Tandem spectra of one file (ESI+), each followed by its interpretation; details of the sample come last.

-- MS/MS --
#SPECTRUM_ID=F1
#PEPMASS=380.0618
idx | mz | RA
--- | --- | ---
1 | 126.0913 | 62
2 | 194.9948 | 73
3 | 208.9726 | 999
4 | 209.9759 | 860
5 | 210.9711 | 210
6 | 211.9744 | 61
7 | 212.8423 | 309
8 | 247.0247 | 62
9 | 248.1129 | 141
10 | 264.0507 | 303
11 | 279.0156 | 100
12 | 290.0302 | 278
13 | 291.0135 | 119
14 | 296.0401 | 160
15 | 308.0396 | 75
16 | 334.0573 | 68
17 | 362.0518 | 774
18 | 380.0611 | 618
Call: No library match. Formula: undetermined. Neutral losses: H2O to 362.0518. Fragments with one fitting formula: 126.0913 C7H12NO+. Elutes at 1.1 min.

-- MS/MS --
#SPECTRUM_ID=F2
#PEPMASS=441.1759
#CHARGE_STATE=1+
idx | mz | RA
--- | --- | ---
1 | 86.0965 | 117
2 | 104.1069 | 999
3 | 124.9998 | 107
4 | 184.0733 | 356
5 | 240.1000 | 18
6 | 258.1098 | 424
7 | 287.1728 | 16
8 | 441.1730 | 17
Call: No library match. Formula: undetermined. Fragments with one fitting formula: 104.1069 C5H14NO+, 86.0965 C5H12N+. Possible markers: 104.1069 (choline). Elutes at 1.1 min.

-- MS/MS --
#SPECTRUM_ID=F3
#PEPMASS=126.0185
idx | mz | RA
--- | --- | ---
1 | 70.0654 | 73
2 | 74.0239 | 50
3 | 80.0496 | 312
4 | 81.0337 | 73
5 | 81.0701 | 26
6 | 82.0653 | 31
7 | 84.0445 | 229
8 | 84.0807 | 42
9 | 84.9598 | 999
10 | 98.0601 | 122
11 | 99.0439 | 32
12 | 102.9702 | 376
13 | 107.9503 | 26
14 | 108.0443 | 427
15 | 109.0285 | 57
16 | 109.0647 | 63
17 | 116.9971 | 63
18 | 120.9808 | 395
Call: Best ion formula, uncertain: C5H4NO3+. This ion alone may not settle the call. Much of the strong signal is not assigned to this ion. Elutes at 2.2 min.

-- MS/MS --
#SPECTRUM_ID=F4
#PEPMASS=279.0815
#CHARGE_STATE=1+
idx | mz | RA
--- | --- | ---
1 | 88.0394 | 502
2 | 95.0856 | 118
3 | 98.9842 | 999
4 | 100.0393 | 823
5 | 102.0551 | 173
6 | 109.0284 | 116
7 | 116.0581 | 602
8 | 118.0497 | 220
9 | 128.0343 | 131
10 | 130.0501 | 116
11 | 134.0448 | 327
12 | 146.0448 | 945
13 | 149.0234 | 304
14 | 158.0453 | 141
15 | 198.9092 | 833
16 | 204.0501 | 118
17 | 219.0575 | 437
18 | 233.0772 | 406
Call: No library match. Formula: undetermined. Neutral losses: CH2O2 to 233.0772, C2H5NO2 to 204.0501. Fragments with one fitting formula: 130.0501 C5H8NO3+, 128.0343 C5H6NO3+, 118.0497 C4H8NO3+, 109.0284 C6H5O2+, 102.0551 C4H8NO2+, 100.0393 C4H6NO2+, 95.0856 C7H11+, 88.0394 C3H6NO2+. Elutes at 3.9 min.

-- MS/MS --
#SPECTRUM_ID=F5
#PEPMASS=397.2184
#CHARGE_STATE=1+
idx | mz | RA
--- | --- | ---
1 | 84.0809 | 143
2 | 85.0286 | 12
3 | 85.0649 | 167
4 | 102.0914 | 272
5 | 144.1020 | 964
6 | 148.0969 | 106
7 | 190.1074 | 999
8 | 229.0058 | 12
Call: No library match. Tentative formulas, best first: C16H33N2O9+ 0.28. Fragments with one fitting formula: 148.0969 C6H14NO3+, 144.1020 C7H14NO2+, 102.0914 C5H12NO+, 85.0649 C5H9O+, 84.0809 C5H10N+. Elutes at 5.8 min.

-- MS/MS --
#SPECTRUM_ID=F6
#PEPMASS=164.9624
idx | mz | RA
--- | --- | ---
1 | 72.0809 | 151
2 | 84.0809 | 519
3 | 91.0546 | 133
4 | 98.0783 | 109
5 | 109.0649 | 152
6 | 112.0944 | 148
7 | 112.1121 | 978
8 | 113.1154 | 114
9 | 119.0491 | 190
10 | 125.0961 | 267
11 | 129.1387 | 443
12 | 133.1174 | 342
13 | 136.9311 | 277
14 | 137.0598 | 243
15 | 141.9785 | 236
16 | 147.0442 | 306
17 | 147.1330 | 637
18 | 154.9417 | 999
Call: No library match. Formula: undetermined. Neutral losses: C2H4 to 136.9311. Elutes at 6.7 min.

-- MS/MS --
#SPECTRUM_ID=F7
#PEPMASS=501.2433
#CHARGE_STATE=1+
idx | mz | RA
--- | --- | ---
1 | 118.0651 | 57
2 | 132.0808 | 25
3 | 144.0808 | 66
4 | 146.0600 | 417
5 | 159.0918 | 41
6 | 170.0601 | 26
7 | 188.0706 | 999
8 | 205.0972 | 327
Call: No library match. Tentative formulas, best first: C23H37N2O10+ 0.66. Under C23H37N2O10+: fragment formulas: 205.0972 C11H13N2O2+, 188.0706 C11H10NO2+, 159.0918 C10H11N2+, 146.0600 C9H8NO+, 144.0808 C10H10N+, 118.0651 C8H8N+. Elutes at 7.5 min.

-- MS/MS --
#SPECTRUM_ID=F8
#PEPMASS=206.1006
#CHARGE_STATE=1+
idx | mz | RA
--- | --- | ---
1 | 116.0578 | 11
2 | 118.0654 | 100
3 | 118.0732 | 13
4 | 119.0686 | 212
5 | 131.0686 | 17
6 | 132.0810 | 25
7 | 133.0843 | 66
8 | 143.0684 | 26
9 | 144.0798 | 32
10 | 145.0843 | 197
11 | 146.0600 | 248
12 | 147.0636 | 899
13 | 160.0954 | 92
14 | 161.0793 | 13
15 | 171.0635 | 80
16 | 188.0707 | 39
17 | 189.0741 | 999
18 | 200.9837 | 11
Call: The ion is C11H13N2O2+. What was isolated is the M+1 isotope of that ion. Elutes at 7.5 min.

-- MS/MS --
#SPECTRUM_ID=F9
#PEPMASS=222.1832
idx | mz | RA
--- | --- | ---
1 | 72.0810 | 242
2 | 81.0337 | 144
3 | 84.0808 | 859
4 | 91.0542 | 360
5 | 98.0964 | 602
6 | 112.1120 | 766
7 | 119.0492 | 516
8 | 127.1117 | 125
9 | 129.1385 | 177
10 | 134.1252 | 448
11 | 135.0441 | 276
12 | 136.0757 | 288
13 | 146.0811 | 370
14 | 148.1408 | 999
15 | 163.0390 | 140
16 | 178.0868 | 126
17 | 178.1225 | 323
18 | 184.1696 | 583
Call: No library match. Formula: undetermined. Fragments with one fitting formula: 127.1117 C8H15O+, 112.1120 C7H14N+, 98.0964 C6H12N+, 91.0542 C7H7+, 84.0808 C5H10N+, 72.0810 C4H10N+. Possible markers: 91.0542 (benzyl or tropylium), 84.0808 (lysine or pipecolate immonium). Elutes at 7.5 min.

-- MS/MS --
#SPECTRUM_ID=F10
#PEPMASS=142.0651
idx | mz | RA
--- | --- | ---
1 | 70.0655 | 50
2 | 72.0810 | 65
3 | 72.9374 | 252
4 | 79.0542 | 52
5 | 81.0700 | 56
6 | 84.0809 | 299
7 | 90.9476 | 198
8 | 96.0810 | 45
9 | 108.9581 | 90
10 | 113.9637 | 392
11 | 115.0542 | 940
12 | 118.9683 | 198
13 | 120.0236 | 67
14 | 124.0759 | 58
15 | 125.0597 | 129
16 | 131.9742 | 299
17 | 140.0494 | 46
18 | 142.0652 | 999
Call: The ion is C10H8N+. Elutes at 7.5 min.

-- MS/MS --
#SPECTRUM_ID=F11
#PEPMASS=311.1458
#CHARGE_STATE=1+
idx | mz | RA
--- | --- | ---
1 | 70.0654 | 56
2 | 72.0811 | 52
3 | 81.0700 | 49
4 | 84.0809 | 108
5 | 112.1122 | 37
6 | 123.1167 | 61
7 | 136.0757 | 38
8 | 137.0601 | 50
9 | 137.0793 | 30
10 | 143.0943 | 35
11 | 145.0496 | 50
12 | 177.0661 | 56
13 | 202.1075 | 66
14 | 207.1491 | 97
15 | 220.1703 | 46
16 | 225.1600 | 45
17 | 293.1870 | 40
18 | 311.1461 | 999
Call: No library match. Formula: undetermined. Fragments with one fitting formula: 136.0757 C8H10NO+, 123.1167 C9H15+, 84.0809 C5H10N+, 81.0700 C6H9+, 72.0811 C4H10N+, 70.0654 C4H8N+. Possible markers: 136.0757 (tyrosine immonium), 84.0809 (lysine or pipecolate immonium), 70.0654 (proline immonium). Elutes at 8.0 min.

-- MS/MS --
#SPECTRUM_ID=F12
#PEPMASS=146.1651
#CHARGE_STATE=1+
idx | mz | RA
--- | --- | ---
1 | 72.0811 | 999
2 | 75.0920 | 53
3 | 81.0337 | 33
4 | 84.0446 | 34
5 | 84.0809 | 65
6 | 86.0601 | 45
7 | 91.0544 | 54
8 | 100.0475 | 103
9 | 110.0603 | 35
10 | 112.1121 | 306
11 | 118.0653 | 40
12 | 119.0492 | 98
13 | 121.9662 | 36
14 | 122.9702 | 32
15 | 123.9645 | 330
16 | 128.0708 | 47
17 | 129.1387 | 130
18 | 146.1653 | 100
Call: Likely spermidine, NCCCCNCCCN (C7H19N3, [M+H]+). Likely class: Organonitrogen compounds. This scan alone may not settle the call. (p = 0.87). Elutes at 8.0 min.
Annotated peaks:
m/z 72.0811 C4H10N+ from *CCCCN
m/z 75.0920 C3H11N2+ (C4H9N lost)
m/z 129.1387 C7H17N2+ (NH3 lost)
m/z 146.1653 precursor
Chance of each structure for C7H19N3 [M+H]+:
spermidine, NCCCCNCCCN: 0.87
other: 0.13

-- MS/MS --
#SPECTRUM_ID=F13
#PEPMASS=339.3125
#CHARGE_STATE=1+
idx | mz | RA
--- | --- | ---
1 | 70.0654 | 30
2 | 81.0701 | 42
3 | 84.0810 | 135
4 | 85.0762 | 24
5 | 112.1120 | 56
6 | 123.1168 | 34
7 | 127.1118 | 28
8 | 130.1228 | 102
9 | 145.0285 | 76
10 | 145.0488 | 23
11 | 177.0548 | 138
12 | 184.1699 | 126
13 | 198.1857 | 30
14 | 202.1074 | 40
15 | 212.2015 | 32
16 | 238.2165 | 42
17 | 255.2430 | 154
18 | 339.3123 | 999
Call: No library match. Formula: undetermined. Fragments with one fitting formula: 130.1228 C7H16NO+, 127.1118 C8H15O+, 123.1168 C9H15+, 112.1120 C7H14N+, 85.0762 C4H9N2+, 84.0810 C5H10N+, 81.0701 C6H9+, 70.0654 C4H8N+. Possible markers: 84.0810 (lysine or pipecolate immonium), 70.0654 (proline immonium). Elutes at 8.0 min.

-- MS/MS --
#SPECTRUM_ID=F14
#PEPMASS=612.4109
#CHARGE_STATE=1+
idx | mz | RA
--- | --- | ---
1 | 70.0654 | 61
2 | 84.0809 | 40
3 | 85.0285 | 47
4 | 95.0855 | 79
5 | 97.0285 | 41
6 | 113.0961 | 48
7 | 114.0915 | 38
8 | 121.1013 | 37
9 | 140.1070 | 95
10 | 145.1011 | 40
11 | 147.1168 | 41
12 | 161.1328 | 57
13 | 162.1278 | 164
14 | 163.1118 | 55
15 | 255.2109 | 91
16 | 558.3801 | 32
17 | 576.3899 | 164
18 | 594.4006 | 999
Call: Best ion formula, uncertain: C33H58NO9+. (p = 0.67). Elutes at 8.3 min.
Annotated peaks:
m/z 70.0654 C4H8N+
m/z 84.0809 C5H10N+
m/z 85.0285 C4H5O2+
m/z 95.0855 C7H11+
m/z 97.0285 C5H5O2+
m/z 113.0961 C7H13O+
m/z 140.1070 C8H14NO+
m/z 147.1168 C11H15+
m/z 161.1328 C12H17+
m/z 162.1278 C11H16N+
m/z 163.1118 C11H15O+
m/z 255.2109 C19H27+
m/z 576.3899 C33H54NO7+ (2 H2O lost)
m/z 594.4006 C33H56NO8+ (H2O lost)

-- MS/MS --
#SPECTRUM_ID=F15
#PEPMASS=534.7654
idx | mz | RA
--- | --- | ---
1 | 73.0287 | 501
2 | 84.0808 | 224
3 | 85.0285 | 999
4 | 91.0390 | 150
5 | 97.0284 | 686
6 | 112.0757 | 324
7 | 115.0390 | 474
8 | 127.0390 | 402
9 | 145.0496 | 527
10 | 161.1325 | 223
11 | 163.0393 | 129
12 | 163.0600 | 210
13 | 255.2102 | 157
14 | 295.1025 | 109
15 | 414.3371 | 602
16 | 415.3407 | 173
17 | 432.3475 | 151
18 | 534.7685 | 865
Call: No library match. Formula: undetermined. Fragments with one fitting formula: 161.1325 C12H17+, 127.0390 C6H7O3+, 115.0390 C5H7O3+, 112.0757 C6H10NO+, 97.0284 C5H5O2+, 91.0390 C3H7O3+, 85.0285 C4H5O2+, 84.0808 C5H10N+, 73.0287 C3H5O2+. Possible markers: 84.0808 (lysine or pipecolate immonium). Elutes at 8.3 min.

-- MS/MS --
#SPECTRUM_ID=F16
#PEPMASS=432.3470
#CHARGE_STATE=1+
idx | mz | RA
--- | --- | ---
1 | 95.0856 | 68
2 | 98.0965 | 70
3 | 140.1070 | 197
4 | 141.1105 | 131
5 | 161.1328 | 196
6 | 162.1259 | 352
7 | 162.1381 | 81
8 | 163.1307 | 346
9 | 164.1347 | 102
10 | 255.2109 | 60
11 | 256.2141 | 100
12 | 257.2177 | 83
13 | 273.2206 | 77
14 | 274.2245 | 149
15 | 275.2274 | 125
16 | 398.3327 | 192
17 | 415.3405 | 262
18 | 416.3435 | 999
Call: C27H46NO3+; most likely C27H45NO3 as [M+H]+. No structure assigned. Much of the strong signal is not assigned to this ion. Elutes at 8.3 min.

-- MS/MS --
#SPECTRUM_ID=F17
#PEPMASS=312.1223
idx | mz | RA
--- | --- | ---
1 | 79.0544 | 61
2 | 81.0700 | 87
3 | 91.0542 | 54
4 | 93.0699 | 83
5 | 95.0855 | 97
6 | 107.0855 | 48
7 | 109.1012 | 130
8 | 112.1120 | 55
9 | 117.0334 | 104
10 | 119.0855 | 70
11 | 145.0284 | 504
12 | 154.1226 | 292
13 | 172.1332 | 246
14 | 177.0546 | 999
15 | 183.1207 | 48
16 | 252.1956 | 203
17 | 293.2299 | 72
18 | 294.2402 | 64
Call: Best ion formula, uncertain: C18H18NO4+. This ion alone may not settle the call. (p = 0.68). Elutes at 8.9 min.
Annotated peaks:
m/z 79.0544 C6H7+
m/z 81.0700 C6H9+
m/z 91.0542 C7H7+
m/z 93.0699 C7H9+
m/z 95.0855 C7H11+
m/z 107.0855 C8H11+
m/z 109.1012 C8H13+
m/z 117.0334 C8H5O+
m/z 119.0855 C9H11+
m/z 145.0284 C9H5O2+
m/z 177.0546 C10H9O3+

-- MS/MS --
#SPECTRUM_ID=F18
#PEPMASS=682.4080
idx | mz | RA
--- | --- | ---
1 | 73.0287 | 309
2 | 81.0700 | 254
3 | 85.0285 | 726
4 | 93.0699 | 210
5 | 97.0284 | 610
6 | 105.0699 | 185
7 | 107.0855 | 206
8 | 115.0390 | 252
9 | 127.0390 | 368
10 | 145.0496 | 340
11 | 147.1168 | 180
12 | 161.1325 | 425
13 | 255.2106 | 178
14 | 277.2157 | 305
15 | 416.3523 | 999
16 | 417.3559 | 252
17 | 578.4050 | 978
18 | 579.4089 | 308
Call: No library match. Tentative formulas, best first: C36H61NO9P+ 0.58. Under C36H61NO9P+: fragment formulas: 416.3523 C27H46NO2+, 277.2157 C18H29O2+, 255.2106 C19H27+, 161.1325 C12H17+, 147.1168 C11H15+, 145.0496 C6H9O4+, 127.0390 C6H7O3+, 115.0390 C5H7O3+, 107.0855 C8H11+, 105.0699 C8H9+, 97.0284 C5H5O2+, 93.0699 C7H9+, 85.0285 C4H5O2+, 81.0700 C6H9+, 73.0287 C3H5O2+. Elutes at 9.1 min.

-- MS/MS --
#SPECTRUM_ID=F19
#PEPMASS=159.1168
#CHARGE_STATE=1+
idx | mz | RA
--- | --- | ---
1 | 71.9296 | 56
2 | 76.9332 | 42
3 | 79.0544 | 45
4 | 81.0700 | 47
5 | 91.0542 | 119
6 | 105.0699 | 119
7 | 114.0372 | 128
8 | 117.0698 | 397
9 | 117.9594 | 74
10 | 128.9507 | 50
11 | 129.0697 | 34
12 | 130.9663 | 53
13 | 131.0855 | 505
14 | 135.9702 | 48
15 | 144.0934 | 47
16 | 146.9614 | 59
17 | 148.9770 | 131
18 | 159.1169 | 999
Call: Best ion formula, uncertain: C12H15+. (p = 0.87). Elutes at 9.9 min.
Annotated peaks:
m/z 79.0544 C6H7+ (C6H8 lost)
m/z 81.0700 C6H9+ (C6H6 lost)
m/z 91.0542 C7H7+ (C5H8 lost)
m/z 105.0699 C8H9+ (C4H6 lost)
m/z 117.0698 C9H9+ (C3H6 lost)
m/z 129.0697 C10H9+ (C2H6 lost)
m/z 131.0855 C10H11+ (C2H4 lost)
m/z 159.1169 precursor

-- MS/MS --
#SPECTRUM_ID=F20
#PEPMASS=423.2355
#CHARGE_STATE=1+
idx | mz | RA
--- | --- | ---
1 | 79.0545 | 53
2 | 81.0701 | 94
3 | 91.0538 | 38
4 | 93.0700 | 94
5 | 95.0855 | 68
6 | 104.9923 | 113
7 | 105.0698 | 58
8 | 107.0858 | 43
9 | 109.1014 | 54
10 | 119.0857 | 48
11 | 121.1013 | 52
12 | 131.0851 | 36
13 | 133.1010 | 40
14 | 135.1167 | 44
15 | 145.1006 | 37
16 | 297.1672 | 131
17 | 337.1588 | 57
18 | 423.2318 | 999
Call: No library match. Formula: undetermined. Fragments with one fitting formula: 145.1006 C11H13+, 135.1167 C10H15+, 133.1010 C10H13+, 131.0851 C10H11+, 121.1013 C9H13+, 119.0857 C9H11+, 109.1014 C8H13+, 107.0858 C8H11+, 105.0698 C8H9+, 95.0855 C7H11+, 93.0700 C7H9+, 91.0538 C7H7+, 81.0701 C6H9+, 79.0545 C6H7+. Possible markers: 91.0538 (benzyl or tropylium). Elutes at 11.0 min.

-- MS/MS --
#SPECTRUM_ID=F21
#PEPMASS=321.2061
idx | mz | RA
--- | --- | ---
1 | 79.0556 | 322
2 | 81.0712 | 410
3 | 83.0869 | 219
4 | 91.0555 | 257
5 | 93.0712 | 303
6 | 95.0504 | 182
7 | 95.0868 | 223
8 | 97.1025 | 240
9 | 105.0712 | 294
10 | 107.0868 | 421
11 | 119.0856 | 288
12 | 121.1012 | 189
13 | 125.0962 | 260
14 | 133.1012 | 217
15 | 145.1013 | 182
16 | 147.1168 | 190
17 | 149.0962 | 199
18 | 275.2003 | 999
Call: C19H29O4+; most likely C19H28O4 as [M+H]+. No structure assigned. This scan alone may not settle the call. (p = 0.89). Elutes at 11.0 min.
Annotated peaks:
m/z 119.0856 C9H11+
m/z 121.1012 C9H13+
m/z 125.0962 C8H13O+
m/z 133.1012 C10H13+
m/z 145.1013 C11H13+
m/z 147.1168 C11H15+
m/z 149.0962 C10H13O+
m/z 275.2003 C18H27O2+ (CH2O2 lost)

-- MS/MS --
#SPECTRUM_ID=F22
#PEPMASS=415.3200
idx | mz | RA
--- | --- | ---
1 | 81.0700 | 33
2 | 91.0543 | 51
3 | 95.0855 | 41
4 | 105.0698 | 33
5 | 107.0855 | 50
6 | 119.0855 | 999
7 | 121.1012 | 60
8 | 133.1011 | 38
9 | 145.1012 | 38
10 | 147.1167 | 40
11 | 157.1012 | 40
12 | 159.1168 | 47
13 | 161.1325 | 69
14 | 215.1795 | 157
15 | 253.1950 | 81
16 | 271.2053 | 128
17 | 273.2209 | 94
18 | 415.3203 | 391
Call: The ion is C27H43O3+. This scan alone may not settle the call. (p = 0.98). Elutes at 11.5 min.
Annotated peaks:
m/z 91.0543 C7H7+
m/z 95.0855 C7H11+
m/z 107.0855 C8H11+
m/z 119.0855 C9H11+
m/z 121.1012 C9H13+
m/z 147.1167 C11H15+
m/z 157.1012 C12H13+
m/z 159.1168 C12H15+
m/z 161.1325 C12H17+
m/z 215.1795 C16H23+
m/z 253.1950 C19H25+
m/z 271.2053 C19H27O+
m/z 273.2209 C19H29O+
m/z 415.3203 precursor

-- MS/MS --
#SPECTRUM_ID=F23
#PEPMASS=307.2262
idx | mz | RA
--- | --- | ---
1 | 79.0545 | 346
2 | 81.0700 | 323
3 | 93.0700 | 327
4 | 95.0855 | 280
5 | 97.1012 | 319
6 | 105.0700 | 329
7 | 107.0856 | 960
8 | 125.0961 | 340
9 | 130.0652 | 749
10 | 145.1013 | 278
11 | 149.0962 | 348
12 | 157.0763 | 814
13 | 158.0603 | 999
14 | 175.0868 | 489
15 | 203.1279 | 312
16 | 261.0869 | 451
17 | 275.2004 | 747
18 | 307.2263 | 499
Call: The ion is C19H31O3+. (p = 0.96). Elutes at 12.6 min.
Annotated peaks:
m/z 79.0545 C6H7+
m/z 81.0700 C6H9+
m/z 93.0700 C7H9+
m/z 95.0855 C7H11+
m/z 97.1012 C7H13+
m/z 105.0700 C8H9+
m/z 107.0856 C8H11+
m/z 125.0961 C8H13O+
m/z 145.1013 C11H13+
m/z 149.0962 C10H13O+
m/z 275.2004 C18H27O2+ (CH4O lost)
m/z 307.2263 precursor

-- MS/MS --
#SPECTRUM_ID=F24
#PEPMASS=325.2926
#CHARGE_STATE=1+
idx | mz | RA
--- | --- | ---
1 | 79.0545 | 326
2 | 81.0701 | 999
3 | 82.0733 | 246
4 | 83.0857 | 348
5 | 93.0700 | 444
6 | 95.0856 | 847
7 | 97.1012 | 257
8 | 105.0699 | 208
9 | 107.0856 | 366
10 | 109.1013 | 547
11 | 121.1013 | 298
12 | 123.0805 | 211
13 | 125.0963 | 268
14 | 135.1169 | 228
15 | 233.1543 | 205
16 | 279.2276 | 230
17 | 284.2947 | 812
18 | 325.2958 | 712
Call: Best ion formula, uncertain: C20H38NO2+. What was isolated is the M+1 isotope of that ion. (p = 0.89). Elutes at 13.2 min.

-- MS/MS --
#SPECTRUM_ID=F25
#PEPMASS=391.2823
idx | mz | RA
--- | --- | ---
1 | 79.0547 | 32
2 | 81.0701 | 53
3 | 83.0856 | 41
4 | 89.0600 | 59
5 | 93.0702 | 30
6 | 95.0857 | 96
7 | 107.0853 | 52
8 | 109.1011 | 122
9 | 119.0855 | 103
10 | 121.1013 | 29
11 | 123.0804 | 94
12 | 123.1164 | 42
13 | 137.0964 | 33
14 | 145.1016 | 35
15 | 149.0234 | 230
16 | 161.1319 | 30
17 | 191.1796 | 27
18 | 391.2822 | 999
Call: Best ion formula, uncertain: C24H39O4+. The call may need more than this one scan. (p = 0.53). Elutes at 14.3 min.
Annotated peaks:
m/z 79.0547 C6H7+
m/z 81.0701 C6H9+
m/z 83.0856 C6H11+
m/z 93.0702 C7H9+
m/z 95.0857 C7H11+
m/z 107.0853 C8H11+
m/z 109.1011 C8H13+
m/z 119.0855 C9H11+
m/z 121.1013 C9H13+
m/z 123.0804 C8H11O+
m/z 123.1164 C9H15+
m/z 137.0964 C9H13O+
m/z 145.1016 C11H13+
m/z 149.0234 C8H5O3+
m/z 161.1319 C12H17+
m/z 191.1796 C14H23+
m/z 391.2822 precursor

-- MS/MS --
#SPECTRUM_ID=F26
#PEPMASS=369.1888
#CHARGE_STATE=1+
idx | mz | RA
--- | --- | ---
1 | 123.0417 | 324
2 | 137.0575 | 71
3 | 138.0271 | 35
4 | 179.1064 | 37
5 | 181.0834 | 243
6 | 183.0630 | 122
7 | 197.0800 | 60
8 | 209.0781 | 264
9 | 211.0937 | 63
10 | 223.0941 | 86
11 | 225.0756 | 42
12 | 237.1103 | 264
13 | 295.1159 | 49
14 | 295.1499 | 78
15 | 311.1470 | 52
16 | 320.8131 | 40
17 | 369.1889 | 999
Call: C17H30NaO7+; most likely C17H30O7 as [M+Na]+. No structure assigned. (p = 0.77). Elutes at 14.7 min.
Annotated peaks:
m/z 123.0417 C5H8NaO2+
m/z 137.0575 C6H10NaO2+
m/z 179.1064 C11H15O2+
m/z 181.0834 C8H14NaO3+
m/z 183.0630 C7H12NaO4+
m/z 197.0800 C10H13O4+
m/z 209.0781 C9H14NaO4+
m/z 211.0937 C9H16NaO4+
m/z 223.0941 C10H16NaO4+
m/z 237.1103 C11H18NaO4+
m/z 295.1159 C13H20NaO6+ (C4H10O lost)
m/z 311.1470 C14H24NaO6+ (C3H6O lost)
m/z 369.1889 precursor

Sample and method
Organism or sample type: Solanum lycopersicum
Acquired on: Q Exactive
Time: 24h
Material: Seedling
Method: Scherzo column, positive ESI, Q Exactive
Extract: methanol-water (1:1)
Data set: Tomato Endophyte Positive Mode
Repository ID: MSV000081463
